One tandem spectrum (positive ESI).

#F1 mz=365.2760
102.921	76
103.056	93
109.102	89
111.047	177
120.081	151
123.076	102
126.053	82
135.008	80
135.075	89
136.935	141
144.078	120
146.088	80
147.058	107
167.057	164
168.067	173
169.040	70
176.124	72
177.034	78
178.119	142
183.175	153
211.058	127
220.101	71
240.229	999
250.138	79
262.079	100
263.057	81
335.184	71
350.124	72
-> Best ion formula, uncertain: C19H38N2NaO3+. Elutes at 11.9 min.

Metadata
Source given for the study: Environmental
Mass spectrometer: Agilent 6545 LC/Q-TOF
Sample: medium: GAM medium; treatment: FludrocortisoneAcetate
Study: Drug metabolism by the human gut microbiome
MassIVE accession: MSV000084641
